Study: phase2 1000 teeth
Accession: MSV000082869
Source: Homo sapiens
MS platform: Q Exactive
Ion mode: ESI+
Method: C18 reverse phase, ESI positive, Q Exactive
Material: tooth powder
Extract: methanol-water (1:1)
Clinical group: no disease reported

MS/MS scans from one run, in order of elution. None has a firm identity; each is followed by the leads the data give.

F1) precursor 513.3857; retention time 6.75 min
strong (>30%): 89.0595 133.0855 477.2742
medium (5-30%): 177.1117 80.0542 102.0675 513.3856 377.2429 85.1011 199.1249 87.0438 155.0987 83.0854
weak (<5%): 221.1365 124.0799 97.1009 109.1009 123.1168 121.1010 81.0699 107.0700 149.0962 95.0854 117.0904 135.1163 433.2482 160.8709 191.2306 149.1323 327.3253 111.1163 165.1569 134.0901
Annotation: Small ions: 133.0855 C6H13O3+, 89.0595 C4H9O2+, 87.0438 C4H7O2+, 85.1011 C6H13+, 83.0854 C6H11+. Possible markers: 133.0855 (polyethylene glycol unit), 89.0595 (polyethylene glycol unit).

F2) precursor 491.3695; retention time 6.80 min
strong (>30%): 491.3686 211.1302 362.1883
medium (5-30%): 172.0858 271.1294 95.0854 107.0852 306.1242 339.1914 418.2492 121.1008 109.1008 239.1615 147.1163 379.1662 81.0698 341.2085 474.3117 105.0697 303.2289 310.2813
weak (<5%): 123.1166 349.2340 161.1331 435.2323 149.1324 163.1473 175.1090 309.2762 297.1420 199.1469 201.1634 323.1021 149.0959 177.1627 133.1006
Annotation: Best ion formula, uncertain: C28H52NaO5+. A better scan would help confirm this. Estimated probability 0.69.
Peaks: 491.3686 precursor; 349.2340 C19H34NaO4+; 309.2762 C18H38NaO2+; 303.2289 C18H32NaO2+; 239.1615 C12H24NaO3+; 211.1302 C10H20NaO3+; 201.1634 C15H21+; 199.1469 C15H19+; 177.1627 C13H21+; 175.1090 C10H16NaO+; 163.1473 C12H19+; 149.1324 C11H17+; 149.0959 C10H13O+; 147.1163 C11H15+; 133.1006 C10H13+; 123.1166 C9H15+; 121.1008 C9H13+; 109.1008 C8H13+; 107.0852 C8H11+; 105.0697 C8H9+; 95.0854 C7H11+; 81.0698 C6H9+

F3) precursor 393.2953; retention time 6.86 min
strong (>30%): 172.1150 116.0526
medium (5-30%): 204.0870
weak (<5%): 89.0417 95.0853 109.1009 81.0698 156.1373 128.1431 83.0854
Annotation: Candidate ion formulas, none certain: C20H45N2OS2+ (100% of fragment height).

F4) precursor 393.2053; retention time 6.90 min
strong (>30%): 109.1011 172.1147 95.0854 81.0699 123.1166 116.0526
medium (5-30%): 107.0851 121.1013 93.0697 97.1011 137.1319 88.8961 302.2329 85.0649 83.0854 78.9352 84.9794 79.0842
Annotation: Likely formula C18H36N2OS3 ([M+H]+, ion C18H37N2OS3+). A better scan would help confirm this. Estimated probability 0.70.
Peaks: 172.1147 C9H18NS+; 137.1319 C10H17+; 123.1166 C9H15+; 121.1013 C9H13+; 116.0526 C5H10NS+; 109.1011 C8H13+; 107.0851 C8H11+; 97.1011 C7H13+; 95.0854 C7H11+; 93.0697 C7H9+; 85.0649 C5H9O+; 83.0854 C6H11+; 81.0699 C6H9+

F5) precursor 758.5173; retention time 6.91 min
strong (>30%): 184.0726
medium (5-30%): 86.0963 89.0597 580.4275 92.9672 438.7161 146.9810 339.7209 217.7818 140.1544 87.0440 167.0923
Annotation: Small ions: 167.0923 C7H11N4O+, 89.0597 C4H9O2+, 87.0440 C4H7O2+, 86.0963 C5H12N+.

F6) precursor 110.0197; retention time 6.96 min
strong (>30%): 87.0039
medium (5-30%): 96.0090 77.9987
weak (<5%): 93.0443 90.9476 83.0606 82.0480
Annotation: Reads as magnesium adduct ion (MgC2H4N3O+). Estimated probability 0.92.

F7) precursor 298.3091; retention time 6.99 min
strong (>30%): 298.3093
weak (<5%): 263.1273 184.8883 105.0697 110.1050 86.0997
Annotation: Best ion formula, uncertain: C19H40NO+.

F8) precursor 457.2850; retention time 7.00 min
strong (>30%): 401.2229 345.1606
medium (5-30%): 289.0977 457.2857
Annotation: Likely formula C28H41O3P ([M+H]+, ion C28H42O3P+). Estimated probability 0.71.
Ranked candidates for C28H41O3P [M+H]+: CC(C)(C)c1cc(C(C)(C)C)c2op(O)oc3c(C(C)(C)C)cc(C(C)(C)C)cc3c2c1 (27%); none of these (73%)
Peaks: 457.2857 precursor; 401.2229 C24H34O3P+ loss of C4H8; 345.1606 C20H26O3P+; 289.0977 C16H18O3P+

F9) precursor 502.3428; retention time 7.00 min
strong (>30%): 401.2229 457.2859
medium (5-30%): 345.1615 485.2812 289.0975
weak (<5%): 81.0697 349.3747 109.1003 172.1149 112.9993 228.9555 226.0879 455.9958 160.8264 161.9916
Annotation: Precursor loses C2H7N to 457.2859. Candidate ion formulas, none certain: C30H49NO3P+ (64% of fragment height).

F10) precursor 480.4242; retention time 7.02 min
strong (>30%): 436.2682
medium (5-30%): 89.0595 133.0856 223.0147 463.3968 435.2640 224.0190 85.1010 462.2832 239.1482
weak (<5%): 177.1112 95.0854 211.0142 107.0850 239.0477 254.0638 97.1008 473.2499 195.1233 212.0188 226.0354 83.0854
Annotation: The ion is C26H58NO6+.

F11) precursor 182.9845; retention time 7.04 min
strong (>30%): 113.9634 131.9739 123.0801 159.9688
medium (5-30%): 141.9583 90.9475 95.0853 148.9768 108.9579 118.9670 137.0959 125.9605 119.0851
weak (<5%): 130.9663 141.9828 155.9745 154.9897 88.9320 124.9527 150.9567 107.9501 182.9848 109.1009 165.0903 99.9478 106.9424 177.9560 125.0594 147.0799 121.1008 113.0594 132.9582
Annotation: Likely inorganic or metal-containing ion. Estimated probability 0.80.

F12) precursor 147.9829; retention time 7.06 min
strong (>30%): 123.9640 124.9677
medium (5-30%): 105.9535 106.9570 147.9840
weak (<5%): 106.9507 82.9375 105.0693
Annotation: Likely inorganic or metal-containing ion. Estimated probability 0.80.

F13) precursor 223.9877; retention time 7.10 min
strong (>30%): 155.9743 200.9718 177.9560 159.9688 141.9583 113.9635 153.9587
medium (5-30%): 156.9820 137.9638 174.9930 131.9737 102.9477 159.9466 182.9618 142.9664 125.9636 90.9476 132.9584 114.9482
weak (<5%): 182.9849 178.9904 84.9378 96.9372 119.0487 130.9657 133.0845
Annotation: Likely inorganic or metal-containing ion. Estimated probability 0.80.

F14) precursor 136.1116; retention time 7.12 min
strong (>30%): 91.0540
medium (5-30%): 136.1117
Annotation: The ion is C9H14N+. A better scan would help confirm this. Estimated probability 0.98.
Peaks: 136.1117 precursor; 91.0540 C7H7+ loss of C2H7N

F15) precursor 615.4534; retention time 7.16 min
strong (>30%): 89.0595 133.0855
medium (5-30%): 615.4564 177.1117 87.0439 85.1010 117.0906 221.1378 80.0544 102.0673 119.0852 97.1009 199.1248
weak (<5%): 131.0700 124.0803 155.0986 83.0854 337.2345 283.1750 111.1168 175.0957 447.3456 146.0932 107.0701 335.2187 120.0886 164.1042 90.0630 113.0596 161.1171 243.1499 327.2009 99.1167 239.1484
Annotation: Small ions: 133.0855 C6H13O3+, 119.0852 C9H11+, 117.0906 C6H13O2+, 97.1009 C7H13+, 89.0595 C4H9O2+, 87.0439 C4H7O2+, 85.1010 C6H13+. Possible markers: 133.0855 (polyethylene glycol unit), 89.0595 (polyethylene glycol unit).

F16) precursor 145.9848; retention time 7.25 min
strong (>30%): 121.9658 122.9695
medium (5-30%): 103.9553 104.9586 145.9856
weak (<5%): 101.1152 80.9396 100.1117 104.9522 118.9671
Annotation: Likely inorganic or metal-containing ion. Estimated probability 0.80.
